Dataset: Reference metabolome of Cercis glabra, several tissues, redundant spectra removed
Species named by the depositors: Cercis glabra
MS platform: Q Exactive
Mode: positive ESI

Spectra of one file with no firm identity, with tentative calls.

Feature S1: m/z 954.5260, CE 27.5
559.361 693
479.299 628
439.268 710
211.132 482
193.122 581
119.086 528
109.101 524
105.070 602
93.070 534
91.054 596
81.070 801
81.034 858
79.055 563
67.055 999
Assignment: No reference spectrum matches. No confident formula. Fragments with one fitting formula: 119.086 C9H11+, 109.101 C8H13+, 105.070 C8H9+, 93.070 C7H9+, 91.054 C7H7+, 81.070 C6H9+, 81.034 C5H5O+, 79.055 C6H7+, 67.055 C5H7+. Often a marker: 91.054 (benzyl or tropylium); isomers are possible.

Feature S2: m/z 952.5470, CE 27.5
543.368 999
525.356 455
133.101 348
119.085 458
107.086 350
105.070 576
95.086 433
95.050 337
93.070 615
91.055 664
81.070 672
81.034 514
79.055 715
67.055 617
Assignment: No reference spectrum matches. No confident formula. Fragments with one fitting formula: 133.101 C10H13+, 119.085 C9H11+, 107.086 C8H11+, 105.070 C8H9+, 95.086 C7H11+, 95.050 C6H7O+, 93.070 C7H9+, 91.055 C7H7+, 81.070 C6H9+, 81.034 C5H5O+, 79.055 C6H7+, 67.055 C5H7+. Often a marker: 91.055 (benzyl or tropylium); isomers are possible.

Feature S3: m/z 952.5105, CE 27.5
593.367 535 C33H53O9+
575.357 781 C33H51O8+
557.347 500
291.195 543 C18H27O3+
285.169 534 C15H25O5+
119.086 460 C9H11+
105.070 458 C8H9+
95.049 475 C6H7O+
93.070 470 C7H9+
91.055 644 C7H7+
81.070 999 C6H9+
81.034 717 C5H5O+
79.055 644 C6H7+
67.055 539 C5H7+
Assignment: C45H78NO20+; most likely C45H74O20 as [M+NH4]+. No structure assigned. Estimated probability 0.80.

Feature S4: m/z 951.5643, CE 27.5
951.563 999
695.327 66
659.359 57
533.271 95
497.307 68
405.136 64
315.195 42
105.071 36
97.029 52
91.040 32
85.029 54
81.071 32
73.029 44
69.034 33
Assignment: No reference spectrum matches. No confident formula. Fragments with one fitting formula: 105.071 C8H9+, 97.029 C5H5O2+, 91.040 C3H7O3+, 85.029 C4H5O2+, 81.071 C6H9+, 73.029 C3H5O2+, 69.034 C4H5O+.

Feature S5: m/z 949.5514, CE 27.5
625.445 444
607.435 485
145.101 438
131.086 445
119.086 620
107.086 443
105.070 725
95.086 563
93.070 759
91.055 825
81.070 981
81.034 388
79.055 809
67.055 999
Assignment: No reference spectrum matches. No confident formula. Neutral losses: C12H20O10 to 625.445. Fragments with one fitting formula: 145.101 C11H13+, 131.086 C10H11+, 119.086 C9H11+, 107.086 C8H11+, 105.070 C8H9+, 95.086 C7H11+, 93.070 C7H9+, 91.055 C7H7+, 81.070 C6H9+, 81.034 C5H5O+, 79.055 C6H7+, 67.055 C5H7+. Often a marker: 91.055 (benzyl or tropylium); isomers are possible.

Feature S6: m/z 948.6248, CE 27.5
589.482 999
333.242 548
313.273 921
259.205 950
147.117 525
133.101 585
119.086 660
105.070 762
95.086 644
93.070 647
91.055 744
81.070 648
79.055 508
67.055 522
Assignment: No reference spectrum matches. No confident formula. Fragments with one fitting formula: 147.117 C11H15+, 133.101 C10H13+, 119.086 C9H11+, 105.070 C8H9+, 95.086 C7H11+, 93.070 C7H9+, 91.055 C7H7+, 81.070 C6H9+, 79.055 C6H7+, 67.055 C5H7+. Often a marker: 91.055 (benzyl or tropylium); isomers are possible.

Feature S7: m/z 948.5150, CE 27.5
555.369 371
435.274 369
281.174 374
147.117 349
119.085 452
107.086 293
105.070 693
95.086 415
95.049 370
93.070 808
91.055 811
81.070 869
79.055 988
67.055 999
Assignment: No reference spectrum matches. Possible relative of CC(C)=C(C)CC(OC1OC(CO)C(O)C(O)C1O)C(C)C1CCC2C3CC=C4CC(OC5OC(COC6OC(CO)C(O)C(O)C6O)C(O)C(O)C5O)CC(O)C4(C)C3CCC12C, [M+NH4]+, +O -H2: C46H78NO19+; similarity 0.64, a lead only. No confident formula. Fragments with one fitting formula: 147.117 C11H15+, 119.085 C9H11+, 107.086 C8H11+, 105.070 C8H9+, 95.086 C7H11+, 95.049 C6H7O+, 93.070 C7H9+, 91.055 C7H7+, 81.070 C6H9+, 79.055 C6H7+, 67.055 C5H7+. Often a marker: 91.055 (benzyl or tropylium); isomers are possible.

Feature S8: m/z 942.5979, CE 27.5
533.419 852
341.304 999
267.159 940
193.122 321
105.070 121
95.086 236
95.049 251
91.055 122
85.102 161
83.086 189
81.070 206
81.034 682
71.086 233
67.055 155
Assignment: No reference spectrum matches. No confident formula. Fragments with one fitting formula: 105.070 C8H9+, 95.086 C7H11+, 95.049 C6H7O+, 91.055 C7H7+, 85.102 C6H13+, 83.086 C6H11+, 81.070 C6H9+, 81.034 C5H5O+, 71.086 C5H11+, 67.055 C5H7+.

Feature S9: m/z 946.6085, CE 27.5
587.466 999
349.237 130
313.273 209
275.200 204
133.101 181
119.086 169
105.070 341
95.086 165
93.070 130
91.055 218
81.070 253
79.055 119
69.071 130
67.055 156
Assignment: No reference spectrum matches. No confident formula. Fragments with one fitting formula: 133.101 C10H13+, 119.086 C9H11+, 105.070 C8H9+, 95.086 C7H11+, 93.070 C7H9+, 91.055 C7H7+, 81.070 C6H9+, 79.055 C6H7+, 69.071 C5H9+, 67.055 C5H7+. Often a marker: 91.055 (benzyl or tropylium); isomers are possible.

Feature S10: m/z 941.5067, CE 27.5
941.505 999 C46H78NaO18+ (precursor)
681.348 85
519.293 105 C27H44NaO8+
405.138 64
97.029 75 C5H5O2+
93.070 50 C7H9+
91.055 51 C7H7+
91.039 45 C3H7O3+
85.029 85 C4H5O2+
81.070 60 C6H9+
79.055 58 C6H7+
73.029 45 C3H5O2+
69.034 44 C4H5O+
67.055 69 C5H7+
Assignment: C46H78NaO18+; most likely C46H78O18 as [M+Na]+. No structure assigned. Estimated probability 0.75.

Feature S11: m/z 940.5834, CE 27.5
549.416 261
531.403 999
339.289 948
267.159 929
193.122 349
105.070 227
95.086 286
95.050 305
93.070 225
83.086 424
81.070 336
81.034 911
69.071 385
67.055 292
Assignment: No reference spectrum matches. No confident formula. Fragments with one fitting formula: 105.070 C8H9+, 95.086 C7H11+, 95.050 C6H7O+, 93.070 C7H9+, 83.086 C6H11+, 81.070 C6H9+, 81.034 C5H5O+, 69.071 C5H9+, 67.055 C5H7+.

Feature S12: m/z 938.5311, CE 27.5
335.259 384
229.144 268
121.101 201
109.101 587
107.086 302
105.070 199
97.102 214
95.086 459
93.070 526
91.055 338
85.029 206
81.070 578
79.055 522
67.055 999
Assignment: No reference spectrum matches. No confident formula. Fragments with one fitting formula: 121.101 C9H13+, 109.101 C8H13+, 107.086 C8H11+, 105.070 C8H9+, 97.102 C7H13+, 95.086 C7H11+, 93.070 C7H9+, 91.055 C7H7+, 85.029 C4H5O2+, 81.070 C6H9+, 79.055 C6H7+, 67.055 C5H7+. Often a marker: 91.055 (benzyl or tropylium); isomers are possible.

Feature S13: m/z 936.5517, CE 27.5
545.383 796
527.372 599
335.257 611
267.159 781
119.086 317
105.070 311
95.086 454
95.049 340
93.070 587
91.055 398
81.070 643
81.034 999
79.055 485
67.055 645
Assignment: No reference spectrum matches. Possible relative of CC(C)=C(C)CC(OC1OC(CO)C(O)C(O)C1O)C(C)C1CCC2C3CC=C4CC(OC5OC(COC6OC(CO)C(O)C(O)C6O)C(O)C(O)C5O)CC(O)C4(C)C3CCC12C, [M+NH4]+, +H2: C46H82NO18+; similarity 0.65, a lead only. No confident formula. Fragments with one fitting formula: 119.086 C9H11+, 105.070 C8H9+, 95.086 C7H11+, 95.049 C6H7O+, 93.070 C7H9+, 91.055 C7H7+, 81.070 C6H9+, 81.034 C5H5O+, 79.055 C6H7+, 67.055 C5H7+. Often a marker: 91.055 (benzyl or tropylium); isomers are possible.

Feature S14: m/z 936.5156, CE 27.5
301.164 359 C15H25O6+
259.205 437 C18H27O+
147.117 462 C11H15+
133.101 466 C10H13+
131.085 439 C10H11+
119.086 765 C9H11+
107.086 400 C8H11+
105.070 839 C8H9+
95.086 361 C7H11+
93.070 719 C7H9+
91.055 999 C7H7+
81.070 671 C6H9+
79.055 834 C6H7+
67.055 644 C5H7+
Assignment: Ion formula probably C45H78NO19+. Estimated probability 0.63.

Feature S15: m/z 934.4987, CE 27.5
575.356 999 C33H51O8+
301.163 460
275.201 367 C18H27O2+
133.101 428 C10H13+
129.055 221 C6H9O3+
119.086 256 C9H11+
105.070 745 C8H9+
95.086 324 C7H11+
93.070 348 C7H9+
91.055 581 C7H7+
81.070 596 C6H9+
79.055 480 C6H7+
69.071 233 C5H9+
67.055 467 C5H7+
Assignment: C45H76NO19+; most likely C45H72O19 as [M+NH4]+. No structure assigned. Estimated probability 0.78.

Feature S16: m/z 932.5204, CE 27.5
555.368 474 C34H51O6+
475.305 999 C28H43O6+
281.174 469 C16H25O4+
147.117 370 C11H15+
119.085 416 C9H11+
107.086 400 C8H11+
105.070 597 C8H9+
95.086 392 C7H11+
93.070 929 C7H9+
91.055 783 C7H7+
81.070 850 C6H9+
79.055 992 C6H7+
69.071 280 C5H9+
67.055 805 C5H7+
Assignment: C46H78NO18+; most likely C46H74O18 as [M+NH4]+. No structure assigned. Estimated probability 0.76.

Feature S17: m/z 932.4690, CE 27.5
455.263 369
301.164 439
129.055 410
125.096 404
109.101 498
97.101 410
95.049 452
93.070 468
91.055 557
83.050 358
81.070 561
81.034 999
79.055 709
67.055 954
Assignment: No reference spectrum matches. No confident formula. Fragments with one fitting formula: 129.055 C6H9O3+, 109.101 C8H13+, 97.101 C7H13+, 95.049 C6H7O+, 93.070 C7H9+, 91.055 C7H7+, 83.050 C5H7O+, 81.070 C6H9+, 81.034 C5H5O+, 79.055 C6H7+, 67.055 C5H7+. Often a marker: 91.055 (benzyl or tropylium); isomers are possible.

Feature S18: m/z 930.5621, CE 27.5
467.372 581 C28H51O5+
455.372 513 C27H51O5+
313.273 999 C19H37O3+
229.143 378 C12H21O4+
109.102 462 C8H13+
99.044 273 C5H7O2+
97.102 331 C7H13+
95.086 245 C7H11+
87.044 280 C4H7O2+
83.086 226 C6H11+
81.070 382 C6H9+
79.055 208 C6H7+
71.086 327 C5H11+
67.055 596 C5H7+
Assignment: C44H84NO19+; most likely C44H80O19 as [M+NH4]+. No structure assigned. Estimated probability 0.81.

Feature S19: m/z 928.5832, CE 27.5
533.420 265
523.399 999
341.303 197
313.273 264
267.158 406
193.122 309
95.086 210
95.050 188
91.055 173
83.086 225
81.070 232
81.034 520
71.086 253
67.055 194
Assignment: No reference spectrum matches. No confident formula. Fragments with one fitting formula: 95.086 C7H11+, 95.050 C6H7O+, 91.055 C7H7+, 83.086 C6H11+, 81.070 C6H9+, 81.034 C5H5O+, 71.086 C5H11+. Often a marker: 91.055 (benzyl or tropylium); isomers are possible.

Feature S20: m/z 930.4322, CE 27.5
367.153 670 C22H23O5+
349.141 359
285.169 850 C15H25O5+
267.159 375 C15H23O4+
255.065 371 C15H11O4+
211.133 578 C12H19O3+
211.075 456 C14H11O2+
193.122 630 C12H17O2+
95.049 408 C6H7O+
91.055 465 C7H7+
85.029 422 C4H5O2+
81.070 492 C6H9+
81.034 999 C5H5O+
79.055 408 C6H7+
Assignment: Ion formula probably C44H68NO20+. Estimated probability 0.76.

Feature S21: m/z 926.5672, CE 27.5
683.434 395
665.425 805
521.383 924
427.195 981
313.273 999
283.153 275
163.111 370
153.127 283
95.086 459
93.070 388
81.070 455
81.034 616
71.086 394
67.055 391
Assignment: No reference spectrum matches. No confident formula. Fragments with one fitting formula: 95.086 C7H11+, 93.070 C7H9+, 81.070 C6H9+, 81.034 C5H5O+, 71.086 C5H11+, 67.055 C5H7+.

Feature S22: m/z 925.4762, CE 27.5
925.476 999 C45H74NaO18+ (precursor)
681.343 132 C33H54NaO13+
463.144 110
363.090 91 C12H20NaO11+
347.094 157 C12H20NaO10+
107.086 67 C8H11+
105.070 68 C8H9+
97.029 66 C5H5O2+
95.086 70 C7H11+
85.029 101 C4H5O2+
81.070 92 C6H9+
79.055 82 C6H7+
69.034 65 C4H5O+
67.055 95 C5H7+
Assignment: C45H74NaO18+; most likely C45H74O18 as [M+Na]+. No structure assigned. Estimated probability 0.78.

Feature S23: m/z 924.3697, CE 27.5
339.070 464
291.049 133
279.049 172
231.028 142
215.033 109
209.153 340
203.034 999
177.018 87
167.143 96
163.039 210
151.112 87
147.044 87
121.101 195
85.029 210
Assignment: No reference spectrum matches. No confident formula. Fragments with one fitting formula: 121.101 C9H13+, 85.029 C4H5O2+.

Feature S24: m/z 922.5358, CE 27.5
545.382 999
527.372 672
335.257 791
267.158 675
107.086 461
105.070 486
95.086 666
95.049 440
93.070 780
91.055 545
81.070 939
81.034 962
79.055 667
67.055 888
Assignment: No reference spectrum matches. No confident formula. Fragments with one fitting formula: 107.086 C8H11+, 105.070 C8H9+, 95.086 C7H11+, 95.049 C6H7O+, 93.070 C7H9+, 91.055 C7H7+, 81.070 C6H9+, 81.034 C5H5O+, 79.055 C6H7+, 67.055 C5H7+. Often a marker: 91.055 (benzyl or tropylium); isomers are possible.

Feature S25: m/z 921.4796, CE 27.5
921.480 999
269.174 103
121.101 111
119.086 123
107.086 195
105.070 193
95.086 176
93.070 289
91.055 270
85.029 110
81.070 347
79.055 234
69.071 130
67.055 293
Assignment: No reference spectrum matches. No confident formula. Fragments with one fitting formula: 121.101 C9H13+, 119.086 C9H11+, 107.086 C8H11+, 105.070 C8H9+, 95.086 C7H11+, 93.070 C7H9+, 91.055 C7H7+, 85.029 C4H5O2+, 81.070 C6H9+, 79.055 C6H7+, 69.071 C5H9+, 67.055 C5H7+. Often a marker: 91.055 (benzyl or tropylium); isomers are possible.

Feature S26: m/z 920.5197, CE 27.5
543.367 999 C33H51O6+
285.169 410 C15H25O5+
259.205 424 C18H27O+
147.117 480 C11H15+
133.101 542 C10H13+
131.085 418 C10H11+
119.085 703 C9H11+
105.070 860 C8H9+
93.070 703 C7H9+
91.055 974 C7H7+
81.070 679 C6H9+
81.034 618 C5H5O+
79.055 736 C6H7+
67.055 594 C5H7+
Assignment: C45H78NO18+; most likely C45H74O18 as [M+NH4]+. No structure assigned. Estimated probability 0.81.

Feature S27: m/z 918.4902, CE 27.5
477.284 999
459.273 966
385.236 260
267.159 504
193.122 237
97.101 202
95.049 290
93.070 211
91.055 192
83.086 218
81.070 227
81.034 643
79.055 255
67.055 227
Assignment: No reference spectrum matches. No confident formula. Fragments with one fitting formula: 97.101 C7H13+, 95.049 C6H7O+, 93.070 C7H9+, 91.055 C7H7+, 83.086 C6H11+, 81.070 C6H9+, 81.034 C5H5O+, 79.055 C6H7+, 67.055 C5H7+. Often a marker: 91.055 (benzyl or tropylium); isomers are possible.

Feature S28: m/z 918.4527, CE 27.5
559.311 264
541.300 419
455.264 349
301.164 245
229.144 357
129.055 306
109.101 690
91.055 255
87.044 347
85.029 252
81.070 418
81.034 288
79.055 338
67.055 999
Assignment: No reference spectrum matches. No confident formula. Fragments with one fitting formula: 129.055 C6H9O3+, 109.101 C8H13+, 91.055 C7H7+, 87.044 C4H7O2+, 85.029 C4H5O2+, 81.070 C6H9+, 81.034 C5H5O+, 79.055 C6H7+, 67.055 C5H7+. Often a marker: 91.055 (benzyl or tropylium); isomers are possible.

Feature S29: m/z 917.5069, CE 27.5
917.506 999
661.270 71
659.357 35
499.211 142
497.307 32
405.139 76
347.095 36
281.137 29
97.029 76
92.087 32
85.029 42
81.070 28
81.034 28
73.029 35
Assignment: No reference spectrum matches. No confident formula. Fragments with one fitting formula: 97.029 C5H5O2+, 85.029 C4H5O2+, 81.070 C6H9+, 81.034 C5H5O+, 73.029 C3H5O2+.
